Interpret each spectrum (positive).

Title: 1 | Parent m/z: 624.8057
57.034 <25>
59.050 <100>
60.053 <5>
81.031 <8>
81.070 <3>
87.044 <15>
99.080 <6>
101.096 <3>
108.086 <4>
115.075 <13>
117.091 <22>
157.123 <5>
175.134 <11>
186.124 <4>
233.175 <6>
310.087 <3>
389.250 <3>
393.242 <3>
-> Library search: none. Formula: undetermined. By mass alone: 157.123 C9H17O2+, 117.091 C6H13O2+, 115.075 C6H11O2+, 99.080 C6H11O+, 87.044 C4H7O2+, 59.050 C3H7O+, 57.034 C3H5O+. RT = 10.5 min

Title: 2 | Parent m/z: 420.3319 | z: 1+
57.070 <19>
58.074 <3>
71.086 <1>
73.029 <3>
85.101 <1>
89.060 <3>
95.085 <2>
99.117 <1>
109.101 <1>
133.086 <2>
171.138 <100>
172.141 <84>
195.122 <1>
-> [M+NH4]+ of C22H42O6, probably Triethylene glycol bis(2-ethylhexanoate), CCCCC(CC)C(=O)OCCOCCOCCOC(=O)C(CC)CCCC. Estimated probability 0.84. RT = 8.0 min.
Chance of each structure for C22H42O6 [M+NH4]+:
- Triethylene glycol bis(2-ethylhexanoate), CCCCC(CC)C(=O)OCCOCCOCCOC(=O)C(CC)CCCC: 84%
- something else: 16%

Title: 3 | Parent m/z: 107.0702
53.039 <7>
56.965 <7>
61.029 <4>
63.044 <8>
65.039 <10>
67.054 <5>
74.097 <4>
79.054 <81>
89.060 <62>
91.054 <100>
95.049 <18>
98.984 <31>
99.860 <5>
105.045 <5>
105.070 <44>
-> Ion formula C4H11O3+; adduct and structure open. Some main peaks are unassigned, so the spectrum may be mixed. RT = 7.5 min

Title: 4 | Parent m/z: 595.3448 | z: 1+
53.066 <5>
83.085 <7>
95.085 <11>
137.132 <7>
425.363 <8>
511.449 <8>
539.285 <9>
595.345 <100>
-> Tentative composition C30H52NaO10+. Estimated probability 0.65. RT = 8.7 min.
Chance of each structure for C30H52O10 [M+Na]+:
- CC(C)CCCCCCCCCCCCCCC(=O)OC(C)C(=O)OC(C)C(=O)OC(C)C(=O)OC(C)C(=O)O: 17%
- something else: 83%

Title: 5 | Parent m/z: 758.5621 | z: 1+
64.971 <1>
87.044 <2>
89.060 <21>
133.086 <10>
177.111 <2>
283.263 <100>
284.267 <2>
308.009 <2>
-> [M+NH4]+ of C38H76O13; probably CCCCCCCCCCCCCCCC(=O)OCCOCCOCCOCCOCCOCCOCCOCCOCCOCCOCCO or a near isomer. Likely class: Fatty Acyls. Estimated probability 0.72. RT = 8.1 min.
Chance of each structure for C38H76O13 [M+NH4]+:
- CCCCCCCCCCCCCCCC(=O)OCCOCCOCCOCCOCCOCCOCCOCCOCCOCCOCCO: 72%
- something else: 28%

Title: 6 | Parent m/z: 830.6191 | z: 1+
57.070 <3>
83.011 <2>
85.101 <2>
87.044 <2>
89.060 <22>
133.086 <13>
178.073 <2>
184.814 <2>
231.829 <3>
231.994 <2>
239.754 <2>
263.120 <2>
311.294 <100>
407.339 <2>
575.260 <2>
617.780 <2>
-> [M+NH4]+ of C42H84O14; probably CCCCCCCCCCCCCCCCCC(=O)OCCOCCOCCOCCOCCOCCOCCOCCOCCOCCOCCOCCO or a near isomer. Likely class: Fatty Acyls. Estimated probability 0.71. RT = 8.8 min.
Chance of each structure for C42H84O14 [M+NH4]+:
- CCCCCCCCCCCCCCCCCC(=O)OCCOCCOCCOCCOCCOCCOCCOCCOCCOCCOCCOCCO: 71%
- something else: 29%

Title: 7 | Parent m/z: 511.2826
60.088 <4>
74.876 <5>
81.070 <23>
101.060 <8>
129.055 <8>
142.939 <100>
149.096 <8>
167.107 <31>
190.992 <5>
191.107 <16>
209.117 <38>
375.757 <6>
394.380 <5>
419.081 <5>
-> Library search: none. Formula: undetermined. By mass alone: 167.107 C10H15O2+, 149.096 C10H13O+, 101.060 C5H9O2+, 81.070 C6H9+. RT = 9.3 min

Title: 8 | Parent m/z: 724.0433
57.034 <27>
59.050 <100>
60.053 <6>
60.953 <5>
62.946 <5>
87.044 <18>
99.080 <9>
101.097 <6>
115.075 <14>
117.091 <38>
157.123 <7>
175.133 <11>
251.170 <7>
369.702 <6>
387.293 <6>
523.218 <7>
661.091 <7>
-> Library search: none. Formula: undetermined. By mass alone: 117.091 C6H13O2+, 115.075 C6H11O2+, 99.080 C6H11O+, 87.044 C4H7O2+, 57.034 C3H5O+. RT = 9.0 min

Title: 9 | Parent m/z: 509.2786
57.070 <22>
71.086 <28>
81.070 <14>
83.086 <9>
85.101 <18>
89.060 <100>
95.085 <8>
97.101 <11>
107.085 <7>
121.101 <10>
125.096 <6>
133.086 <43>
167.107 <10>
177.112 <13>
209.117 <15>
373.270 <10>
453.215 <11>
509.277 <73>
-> Tentative composition C29H43NaO4P+. This ion alone may not settle the call. RT = 7.6 min

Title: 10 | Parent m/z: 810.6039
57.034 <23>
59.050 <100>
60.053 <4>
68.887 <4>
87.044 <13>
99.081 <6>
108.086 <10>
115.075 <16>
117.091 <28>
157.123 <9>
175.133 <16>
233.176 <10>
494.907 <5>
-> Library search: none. Formula: undetermined. By mass alone: 157.123 C9H17O2+, 117.091 C6H13O2+, 115.075 C6H11O2+, 99.081 C6H11O+, 87.044 C4H7O2+, 59.050 C3H7O+, 57.034 C3H5O+. RT = 9.5 min

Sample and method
Source given for the study: environmental samples
Acquired on: Q Exactive
Preparation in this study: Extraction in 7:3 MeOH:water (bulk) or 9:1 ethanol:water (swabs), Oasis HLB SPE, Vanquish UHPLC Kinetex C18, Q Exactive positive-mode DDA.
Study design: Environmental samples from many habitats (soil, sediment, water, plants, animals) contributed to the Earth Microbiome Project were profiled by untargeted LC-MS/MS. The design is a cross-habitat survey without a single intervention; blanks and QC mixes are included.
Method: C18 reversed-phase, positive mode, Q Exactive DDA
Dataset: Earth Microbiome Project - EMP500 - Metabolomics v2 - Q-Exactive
